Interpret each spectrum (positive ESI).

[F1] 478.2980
strong (>30%): 380.3310 [C27H42N+ loss of H2O4S] 398.3416 [C27H44NO+ loss of SO3] 478.2979 [C27H44NO4S+ (precursor)]
medium (5-30%): 109.0649 [C7H9O+] 151.1119 [C10H15O+] 227.1285 [C12H19O4+] 381.3351 382.3456 399.3453
weak (<5%): 107.0856 [C8H11+] 111.0806 [C7H11O+] 161.0962 [C11H13O+] 356.7433 359.2590 362.7858
-> Tentative composition C27H44NO4S+. Likely class: Steroids and steroid derivatives. Eluted at 3.7 min.

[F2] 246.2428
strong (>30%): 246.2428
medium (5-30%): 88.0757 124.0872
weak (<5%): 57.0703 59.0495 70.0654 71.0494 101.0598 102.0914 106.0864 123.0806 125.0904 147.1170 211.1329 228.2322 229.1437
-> Ion formula C14H32NO2+; adduct and structure open. Eluted at 3.7 min.

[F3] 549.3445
strong (>30%): 299.1754 [C18H23N2O2+] 300.1831 [C18H24N2O2+•]
medium (5-30%): 301.1873 425.2662 426.2738 549.3432 [C32H45N4O4+ (precursor)]
weak (<5%): 424.2603 [C25H34N3O3+]
-> C32H45N4O4+; most likely C32H44N4O4 as [M+H]+. No structure assigned. Likely class: Tetrapyrroles and derivatives. This scan alone may not settle the call. Eluted at 3.7 min.

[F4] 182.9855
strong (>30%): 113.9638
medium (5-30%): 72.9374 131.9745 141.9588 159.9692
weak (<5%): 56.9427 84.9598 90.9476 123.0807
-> Reads as inorganic or metal-containing ion. Eluted at 3.7 min.

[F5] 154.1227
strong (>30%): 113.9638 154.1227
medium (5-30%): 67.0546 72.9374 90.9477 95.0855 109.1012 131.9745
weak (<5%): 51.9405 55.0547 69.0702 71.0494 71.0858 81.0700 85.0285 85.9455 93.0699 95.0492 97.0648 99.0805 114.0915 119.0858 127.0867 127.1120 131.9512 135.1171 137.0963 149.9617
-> Tentative composition C9H16NO+. Eluted at 3.7 min.

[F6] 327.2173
strong (>30%): 81.0700 [C6H9+] 99.0442 [C5H7O2+] 125.0964 [C8H13O+] 149.0599 [C9H9O2+] 155.1069 [C9H15O2+] 163.1117 [C11H15O+]
medium (5-30%): 71.0494 [C4H7O+] 83.0493 [C5H7O+] 93.0700 [C7H9+] 95.0491 [C6H7O+] 95.0856 [C7H11+] 99.0806 [C6H11O+] 107.0857 [C8H11+] 109.0651 [C7H9O+] 121.1014 [C9H13+] 123.0806 [C8H11O+] 127.0755 [C7H11O2+] 131.0859 [C10H11+] 133.1015 [C10H13+] 145.0499 [C6H9O4+] 145.1013 [C11H13+] 151.1121 [C10H15O+] 153.0911 [C9H13O2+] 167.1069 [C10H15O2+] 193.1229 [C12H17O2+] 205.1224 223.1328 [C13H19O3+] 291.1959 [C18H27O3+ loss of 2 H2O]
-> C18H31O5+; most likely C18H30O5 as [M+H]+. No structure assigned. Eluted at 3.7 min.

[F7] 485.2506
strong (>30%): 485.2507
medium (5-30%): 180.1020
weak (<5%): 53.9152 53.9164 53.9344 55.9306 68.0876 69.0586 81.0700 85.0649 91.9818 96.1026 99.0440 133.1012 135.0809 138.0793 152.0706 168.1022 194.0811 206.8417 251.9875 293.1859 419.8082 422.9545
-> Ion formula C26H38NaO7+; adduct and structure open. Another ion of the same compound would help confirm this. Eluted at 3.8 min.

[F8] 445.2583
strong (>30%): 71.0494 [C4H7O+] 99.0441 [C5H7O2+]
medium (5-30%): 59.0496 [C3H7O+] 85.0648 [C5H9O+] 93.0700 [C7H9+] 95.0855 [C7H11+] 105.0701 [C8H9+] 107.0856 [C8H11+] 109.0648 [C7H9O+] 109.1013 [C8H13+] 123.0806 [C8H11O+] 125.0963 [C8H13O+] 133.1015 [C10H13+] 137.0965 [C9H13O+] 139.0756 [C8H11O2+] 145.1014 [C11H13+] 149.0962 [C10H13O+] 157.1012 [C12H13+] 159.1167 [C12H15+] 163.1116 [C11H15O+] 167.1066 [C10H15O2+] 171.1167 [C13H15+] 173.1326 [C13H17+] 175.1122 [C12H15O+] 185.1326 [C14H17+] 227.1430 [C16H19O+] 321.1858 445.2583 [C26H37O6+ (precursor)]
-> Ion formula C26H37O6+; adduct and structure open. This scan alone may not settle the call. Eluted at 3.8 min.

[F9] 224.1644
strong (>30%): 224.1645 [C13H22NO2+ (precursor)]
medium (5-30%): 83.0856 [C6H11+] 93.0698 [C7H9+] 95.0854 [C7H11+] 113.9639 121.1012 [C9H13+] 141.9588 149.1327 [C11H17+ loss of C2H5NO2] 154.1230 [C9H16NO+ loss of C4H6O] 155.9749 159.9692 180.1748 [C12H22N+ loss of CO2] 200.9730 206.1542 [C13H20NO+ loss of H2O] 207.1387 [C13H19O2+ loss of NH3]
weak (<5%): 81.0700 [C6H9+] 97.1011 [C7H13+] 99.0441 [C5H7O2+] 107.0857 [C8H11+] 109.1012 [C8H13+] 124.0871 137.9645 149.0962 [C10H13O+ loss of C3H9NO] 156.9827 162.0076 163.1481 [C12H19+ loss of CH3NO2] 165.0546 177.9567
-> C13H22NO2+; most likely C13H21NO2 as [M+H]+. No structure assigned. Eluted at 3.8 min.

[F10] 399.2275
strong (>30%): 168.1020 [C9H14NO2+] 293.1859 [C16H25N2O3+]
medium (5-30%): 107.0492 [C7H7O+] 108.0808 [C7H10N+] 150.0914 [C9H12NO+] 169.1054 274.1430 275.1753 [C16H23N2O2+] 294.1891
weak (<5%): 83.0856 111.0439 125.0961 [C8H13O+] 126.0915 [C7H12NO+] 149.0598 399.2290 [C23H31N2O4+ (precursor)]
-> C23H31N2O4+; most likely C23H30N2O4 as [M+H]+. No structure assigned. Eluted at 3.8 min.

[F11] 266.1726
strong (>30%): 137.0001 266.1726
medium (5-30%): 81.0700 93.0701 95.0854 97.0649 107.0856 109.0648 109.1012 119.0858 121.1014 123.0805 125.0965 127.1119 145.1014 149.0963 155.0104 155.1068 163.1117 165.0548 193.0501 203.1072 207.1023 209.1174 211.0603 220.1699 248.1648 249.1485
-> Fragments with one fitting formula: 155.1068 C9H15O2+, 127.1119 C8H15O+, 125.0965 C8H13O+, 109.1012 C8H13+, 97.0649 C6H9O+, 95.0854 C7H11+, 81.0700 C6H9+. Eluted at 3.8 min.

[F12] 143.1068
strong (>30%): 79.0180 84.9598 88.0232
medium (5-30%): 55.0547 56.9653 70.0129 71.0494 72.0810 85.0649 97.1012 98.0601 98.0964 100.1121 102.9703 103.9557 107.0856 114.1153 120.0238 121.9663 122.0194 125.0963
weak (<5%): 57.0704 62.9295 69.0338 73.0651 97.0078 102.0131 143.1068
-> C8H15O2+; most likely C8H14O2 as [M+H]+. No structure assigned. Much of the strong signal is not assigned to this ion. Eluted at 3.8 min.

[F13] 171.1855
strong (>30%): 100.1121 [C6H14N+ loss of C4H9N]
medium (5-30%): 55.0547 [C4H7+] 67.0546 [C5H7+] 72.0446 72.0811 [C4H10N+ loss of C6H13N] 83.0856 [C6H11+ loss of C4H12N2] 88.9526 89.0710 101.1155 109.1013 111.0806 122.0193 125.0963 128.1435 [C8H18N+ loss of C2H5N] 130.9665 132.0038 137.0966 142.1467 148.9770 150.0142 154.1227 171.1858 [C10H23N2+ (precursor)]
weak (<5%): 69.0702 89.9399 95.0854 107.0856 113.1075 [C6H13N2+ loss of C4H10] 130.0083
-> C10H23N2+; most likely C10H22N2 as [M+H]+. No structure assigned. Eluted at 3.8 min.

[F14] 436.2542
strong (>30%): 83.0856 [C6H11+] 97.1012 [C7H13+] 111.0805 [C7H11O+] 125.0963 [C8H13O+] 157.0859 [C8H13O3+] 175.0967 [C8H15O4+] 189.1124 [C9H17O4+] 213.1123 [C11H17O4+] 227.1277 [C12H19O4+] 231.1226 [C11H19O5+] 245.1384 [C12H21O5+] 401.2168 [C20H33O8+ loss of H2O + NH3]
medium (5-30%): 55.0547 [C4H7+] 93.0700 [C7H9+] 95.0856 [C7H11+] 107.0856 [C8H11+] 126.0996 129.0911 [C7H13O2+] 130.0654 135.0808 [C9H11O+] 153.0911 [C9H13O2+] 171.1018 [C9H15O3+] 214.1154 228.1313 232.1262 246.1414 383.2064 [C20H31O7+ loss of 2 H2O + NH3] 402.2202
-> Tentative composition C20H38NO9+. Eluted at 3.8 min.

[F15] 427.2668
strong (>30%): 59.0496 [C3H7O+] 427.2663 [C21H40NaO7+ (precursor)]
medium (5-30%): 83.0492 [C5H7O+] 91.8893 93.0700 [C7H9+] 99.0440 [C5H7O2+] 105.0944 107.0856 [C8H11+] 109.1015 [C8H13+] 118.0778 [C9H10+•] 119.0859 [C9H11+] 125.0965 [C8H13O+] 136.8585
weak (<5%): 108.9987 133.1019 [C10H13+]
-> C21H40NaO7+; most likely C21H40O7 as [M+Na]+. No structure assigned. Another ion of the same compound would help confirm this. Eluted at 3.8 min.

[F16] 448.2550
strong (>30%): 123.0807 [C8H11O+] 227.1278 [C12H19O4+]
medium (5-30%): 79.0545 [C6H7+] 81.0699 [C6H9+] 95.0855 [C7H11+] 97.0649 [C6H9O+] 97.1013 [C7H13+] 105.0701 [C8H9+] 113.0596 [C6H9O2+] 122.1044 125.0966 [C8H13O+] 141.0915 [C8H13O2+] 143.1073 [C8H15O2+] 151.0757 [C9H11O2+] 169.0862 [C9H13O3+] 187.0966 [C9H15O4+] 189.1124 [C9H17O4+] 228.1314 243.1232 [C12H19O5+] 245.1384 [C12H21O5+] 413.2166 [C21H33O8+ loss of H2O + NH3]
weak (<5%): 53.0448 55.0548 56.8920 57.0338 [C3H5O+] 57.9838 63.9848 84.9038
-> Tentative composition C21H38NO9+. Eluted at 3.9 min.

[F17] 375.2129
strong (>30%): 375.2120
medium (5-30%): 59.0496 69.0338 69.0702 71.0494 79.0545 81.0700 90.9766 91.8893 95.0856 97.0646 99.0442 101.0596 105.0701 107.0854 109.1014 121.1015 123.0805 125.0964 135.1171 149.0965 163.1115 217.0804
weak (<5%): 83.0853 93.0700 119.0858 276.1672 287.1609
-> Formula candidates: C17H31N2O7+ (91% of fragment height). If C17H31N2O7+: fragments: 287.1609 C13H23N2O5+, 163.1115 C11H15O+, 149.0965 C10H13O+, 135.1171 C10H15+, 125.0964 C8H13O+, 123.0805 C8H11O+, 121.1015 C9H13+, 119.0858 C9H11+, 109.1014 C8H13+, 107.0854 C8H11+, 105.0701 C8H9+, 101.0596 C5H9O2+, 99.0442 C5H7O2+, 97.0646 C6H9O+, 95.0856 C7H11+, 93.0700 C7H9+, 83.0853 C6H11+, 81.0700 C6H9+, 79.0545 C6H7+, 71.0494 C4H7O+, 69.0702 C5H9+, 69.0338 C4H5O+, 59.0496 C3H7O+. Eluted at 3.9 min.

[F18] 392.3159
strong (>30%): 149.0234 [C8H5O3+] 357.2786 [C24H37O2+ loss of H2O + NH3] 374.3055 [C24H40NO2+ loss of H2O]
medium (5-30%): 57.0703 [C4H9+] 71.0858 [C5H11+] 81.0700 [C6H9+] 95.0854 [C7H11+] 105.0699 [C8H9+] 107.0857 [C8H11+] 109.1013 [C8H13+] 119.0858 [C9H11+] 121.1016 [C9H13+] 135.1170 [C10H15+] 147.1171 [C11H15+] 149.1325 [C11H17+] 150.0269 161.1325 [C12H17+] 163.1481 [C12H19+] 167.0338 215.1795 [C16H23+] 247.1692 [C16H23O2+] 339.2682 [C24H35O+ loss of 2 H2O + NH3] 358.2827 375.3091 392.3156 [C24H42NO3+ (precursor)]
weak (<5%): 93.0699 [C7H9+] 99.0441 [C5H7O2+] 133.1015 [C10H13+]
-> Tentatively CC(CCC(=O)O)C1CCC2C3C(O)CC4CC(N)CCC4(C)C3CCC12C or a related isomer (C24H41NO3, [M+H]+). Likely class: Steroids and steroid derivatives. Eluted at 3.9 min.
Possible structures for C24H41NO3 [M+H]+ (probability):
CC(CCC(=O)O)C1CCC2C3C(O)CC4CC(N)CCC4(C)C3CCC12C: 0.11
CC(CCC(=O)O)C1CCC2C3CCC4CC(N)CCC4(C)C3CC(O)C12C: 0.08
not listed: 0.81

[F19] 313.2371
strong (>30%): 81.0700 [C6H9+] 109.1012 [C8H13+] 142.1592 149.0598 [C9H9O2+] 172.1334
medium (5-30%): 55.0547 [C4H7+] 67.0546 [C5H7+] 69.0702 [C5H9+] 74.0967 83.0856 [C6H11+] 93.0699 [C7H9+] 95.0854 [C7H11+] 105.0699 [C8H9+] 107.0856 [C8H11+] 109.0648 [C7H9O+] 121.1014 [C9H13+] 125.0964 [C8H13O+] 128.1436 133.1014 [C10H13+] 135.1170 [C10H15+] 137.0964 [C9H13O+] 139.1119 [C9H15O+] 140.1072 154.1227 155.1068 [C9H15O2+] 173.1174 [C9H17O3+] 277.2158 [C18H29O2+ loss of 2 H2O] 295.2269 [C18H31O3+ loss of H2O]
-> C18H33O4+; most likely C18H32O4 as [M+H]+. No structure assigned. Eluted at 3.9 min.
